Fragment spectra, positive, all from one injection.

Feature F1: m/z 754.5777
613.5552 100 C41H73O3+
614.5594 42
361.2659 37
687.4817 27
184.0550 26
392.2855 11
615.5587 10
330.2699 10
688.4879 10
362.2676 9
752.6129 9
307.2861 9
203.1643 9 C11H23O3+
313.2609 7
Assignment: Ion formula probably C43H81NO7P+. Estimated probability 0.54. Retention 9.0 min.

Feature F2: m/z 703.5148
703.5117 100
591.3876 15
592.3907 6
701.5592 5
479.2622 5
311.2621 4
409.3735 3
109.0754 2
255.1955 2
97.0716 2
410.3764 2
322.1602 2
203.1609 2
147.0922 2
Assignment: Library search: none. No confident formula. Low-mass fragments fit 147.0922 C9H11N2+, 109.0754 C6H9N2+. Retention 10.9 min.

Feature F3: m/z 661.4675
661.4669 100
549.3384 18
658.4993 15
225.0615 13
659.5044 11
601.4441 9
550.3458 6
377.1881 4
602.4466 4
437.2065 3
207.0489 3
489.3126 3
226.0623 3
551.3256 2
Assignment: Ion formula probably C37H66NaO8+. Retention 10.2 min.

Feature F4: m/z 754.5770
613.5549 100 C41H73O3+
614.5584 56
361.2662 40
184.0552 22
687.4826 22
615.5610 15
330.2685 13
752.6016 12
362.2704 12
392.2848 11
688.4849 9
85.0728 8
203.1601 5
119.0617 5
Assignment: Ion formula probably C43H81NO7P+. Estimated probability 0.52. Retention 8.9 min.

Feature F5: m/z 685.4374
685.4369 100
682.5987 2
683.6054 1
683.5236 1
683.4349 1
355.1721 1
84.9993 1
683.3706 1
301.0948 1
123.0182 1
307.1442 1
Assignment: Composition C42H63NaO4P+; not identified further. This ion alone may not settle the call. Retention 11.0 min.

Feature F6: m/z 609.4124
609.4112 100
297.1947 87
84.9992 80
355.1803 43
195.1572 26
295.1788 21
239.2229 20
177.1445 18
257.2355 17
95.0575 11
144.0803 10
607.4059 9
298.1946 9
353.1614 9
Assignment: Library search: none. No confident formula. Low-mass fragments fit 144.0803 C10H10N+. Retention 9.1 min.

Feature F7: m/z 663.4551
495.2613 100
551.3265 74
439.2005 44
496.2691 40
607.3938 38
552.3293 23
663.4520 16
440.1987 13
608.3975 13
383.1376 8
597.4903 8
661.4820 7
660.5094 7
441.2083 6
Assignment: Composition C42H64O4P+; not identified further. A better scan would help confirm this. Retention 11.0 min.

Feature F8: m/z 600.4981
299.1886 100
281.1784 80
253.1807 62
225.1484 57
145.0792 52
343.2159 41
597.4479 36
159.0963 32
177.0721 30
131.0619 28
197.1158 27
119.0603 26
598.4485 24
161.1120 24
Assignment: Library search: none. No confident formula. Low-mass fragments fit 119.0603 C7H7N2+. Retention 10.3 min.

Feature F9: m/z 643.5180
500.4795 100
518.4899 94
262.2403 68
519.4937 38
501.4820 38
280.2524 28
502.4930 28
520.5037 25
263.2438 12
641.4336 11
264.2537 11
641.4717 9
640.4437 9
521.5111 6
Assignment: Ion formula probably C36H72N2O5P+. This ion alone may not settle the call. Retention 9.5 min.

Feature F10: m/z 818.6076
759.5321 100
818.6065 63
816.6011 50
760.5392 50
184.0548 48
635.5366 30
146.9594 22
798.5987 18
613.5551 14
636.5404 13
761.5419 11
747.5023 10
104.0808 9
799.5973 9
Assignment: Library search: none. No confident formula. Mass differences fit HF to 798.5987, C3H9N to 759.5321. Retention 9.6 min.

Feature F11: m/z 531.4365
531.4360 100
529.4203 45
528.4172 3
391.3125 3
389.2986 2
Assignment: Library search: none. Tentative formulas, best first: C29H59N2O6+ 0.12. Retention 10.1 min.

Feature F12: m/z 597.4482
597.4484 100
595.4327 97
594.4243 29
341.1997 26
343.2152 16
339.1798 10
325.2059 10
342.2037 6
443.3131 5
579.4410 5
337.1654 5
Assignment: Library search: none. Tentative formulas, best first: C33H61N2O7+ 0.81. If right, neutral C33H60N2O7, [M+H]+. Under C33H61N2O7+: peaks explained: 443.3131 C23H43N2O6+, 339.1798 C18H27O6+. Retention 9.7 min.

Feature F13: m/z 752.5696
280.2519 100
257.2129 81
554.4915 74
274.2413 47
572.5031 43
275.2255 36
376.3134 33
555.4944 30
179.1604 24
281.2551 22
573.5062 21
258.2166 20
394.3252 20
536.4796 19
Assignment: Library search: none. No confident formula. Mass differences fit C6H12O6 to 572.5031. Retention 9.3 min.

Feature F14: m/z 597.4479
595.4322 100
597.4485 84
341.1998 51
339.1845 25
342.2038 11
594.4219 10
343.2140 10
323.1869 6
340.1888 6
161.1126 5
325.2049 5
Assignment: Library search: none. Tentative formulas, best first: C33H61N2O7+ 0.76. If right, neutral C33H60N2O7, [M+H]+. Retention 9.5 min.

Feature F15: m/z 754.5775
613.5551 100 C41H73O3+
614.5582 54
361.2660 38
184.0532 18
615.5597 14
362.2698 11
392.2861 11
330.2704 10
752.6071 10
687.4824 9
85.0733 9
349.1902 7
113.1079 6
307.2901 5
Assignment: Ion formula probably C43H81NO7P+. Estimated probability 0.54. Retention 8.9 min.

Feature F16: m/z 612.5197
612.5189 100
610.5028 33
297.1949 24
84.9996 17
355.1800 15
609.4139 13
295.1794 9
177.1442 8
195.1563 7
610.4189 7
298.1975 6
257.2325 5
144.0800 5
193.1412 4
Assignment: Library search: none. No confident formula. Retention 9.1 min.

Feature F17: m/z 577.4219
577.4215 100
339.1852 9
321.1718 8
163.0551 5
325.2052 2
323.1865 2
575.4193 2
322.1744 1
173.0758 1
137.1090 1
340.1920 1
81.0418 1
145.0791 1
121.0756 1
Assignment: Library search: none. No confident formula. Retention 10.5 min.

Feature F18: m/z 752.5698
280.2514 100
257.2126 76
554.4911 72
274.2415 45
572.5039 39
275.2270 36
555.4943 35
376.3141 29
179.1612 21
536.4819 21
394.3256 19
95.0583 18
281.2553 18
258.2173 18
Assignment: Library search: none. No confident formula. Mass differences fit C6H12O6 to 572.5039. Retention 9.4 min.

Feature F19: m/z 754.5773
613.5543 100 C41H73O3+
614.5587 53
361.2657 34
184.0550 17
615.5626 11
330.2706 11
203.1638 9 C11H23O3+
362.2704 8
85.0720 8
392.2856 7
307.2887 6
119.0592 5
752.6136 5
269.2120 5 C16H29O3+
Assignment: Ion formula probably C43H81NO7P+. Estimated probability 0.52. Retention 8.9 min.

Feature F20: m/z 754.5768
613.5552 100 C41H73O3+
614.5605 45
361.2651 39
687.4841 30
184.0540 22
752.6096 14
688.4872 14
85.0731 9
330.2695 9
615.5620 9
362.2684 7
349.1885 7
392.2878 6
307.2902 5
Assignment: Ion formula probably C43H81NO7P+. Estimated probability 0.54. Retention 9.0 min.

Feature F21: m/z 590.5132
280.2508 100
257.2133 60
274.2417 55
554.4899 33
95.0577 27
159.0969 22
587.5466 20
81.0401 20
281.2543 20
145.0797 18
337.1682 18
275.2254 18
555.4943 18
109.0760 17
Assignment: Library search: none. No confident formula. Mass differences fit 2 H2O to 554.4899. Low-mass fragments fit 109.0760 C6H9N2+. Retention 10.0 min.

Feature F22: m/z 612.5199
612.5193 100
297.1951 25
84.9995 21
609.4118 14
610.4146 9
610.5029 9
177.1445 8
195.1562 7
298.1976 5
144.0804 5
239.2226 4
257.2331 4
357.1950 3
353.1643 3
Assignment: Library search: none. No confident formula. Low-mass fragments fit 144.0804 C10H10N+. Retention 9.1 min.

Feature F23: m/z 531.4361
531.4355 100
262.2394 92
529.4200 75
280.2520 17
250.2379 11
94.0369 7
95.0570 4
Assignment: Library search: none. Tentative formulas, best first: C29H59N2O6+ 0.12. Retention 10.2 min.

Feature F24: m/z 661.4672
661.4664 100 C37H66NaO8+ (precursor)
225.0602 27 C7H13O8+
658.5024 15
601.4440 13 C35H62NaO6+ (C2H4O2 lost)
549.3396 10 C29H50NaO8+
489.3147 9
659.5098 9
602.4462 7
207.0497 5 C7H11O7+
377.1851 4
226.0632 4
490.3210 3
546.3742 3
550.3443 2
Assignment: Ion formula probably C37H66NaO8+. Estimated probability 0.59. Retention 10.2 min.

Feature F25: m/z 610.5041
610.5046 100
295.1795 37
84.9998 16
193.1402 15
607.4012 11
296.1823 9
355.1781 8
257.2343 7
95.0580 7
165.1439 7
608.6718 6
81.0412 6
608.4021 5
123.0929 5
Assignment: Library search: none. No confident formula. Retention 9.0 min.

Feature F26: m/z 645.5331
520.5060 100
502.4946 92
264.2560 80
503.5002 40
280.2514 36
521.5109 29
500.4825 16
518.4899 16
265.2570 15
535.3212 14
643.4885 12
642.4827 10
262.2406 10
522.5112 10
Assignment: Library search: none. Tentative formulas, best first: C38H69N4O4+ 0.15. Retention 10.0 min.

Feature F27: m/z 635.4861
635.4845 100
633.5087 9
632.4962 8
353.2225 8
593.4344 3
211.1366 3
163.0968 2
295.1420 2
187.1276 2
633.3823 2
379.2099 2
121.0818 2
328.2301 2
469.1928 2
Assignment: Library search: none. No confident formula. Low-mass fragments fit 163.0968 C7H15O4+. Retention 10.3 min.

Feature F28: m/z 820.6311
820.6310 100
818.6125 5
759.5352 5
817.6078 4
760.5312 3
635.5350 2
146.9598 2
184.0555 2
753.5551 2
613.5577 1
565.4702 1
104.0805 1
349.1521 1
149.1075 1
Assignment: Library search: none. No confident formula. Low-mass fragments fit 149.1075 C9H13N2+. Retention 10.8 min.

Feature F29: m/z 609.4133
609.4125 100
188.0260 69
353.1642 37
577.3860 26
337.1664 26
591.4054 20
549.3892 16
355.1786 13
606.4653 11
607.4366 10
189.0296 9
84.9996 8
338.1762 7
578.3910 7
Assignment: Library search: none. No confident formula. Mass differences fit CH4O to 577.3860. Retention 9.7 min.

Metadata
Organism: Sarcophyton glaucum
Mass spectrometer: maXis
Study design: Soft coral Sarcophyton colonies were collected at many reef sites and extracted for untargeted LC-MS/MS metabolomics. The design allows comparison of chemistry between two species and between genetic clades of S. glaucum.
Latitude and longitude as deposited: 7.70 N, 134.56 E
Method: C18 reverse phase, ESI positive, maXis
Extract: dichloromethane-methanol (1:1)
Material: soft coral tissue, dried
Genotype: clade D
Data set: Sarcophyton coral samples from Palau
Tags: coral
Repository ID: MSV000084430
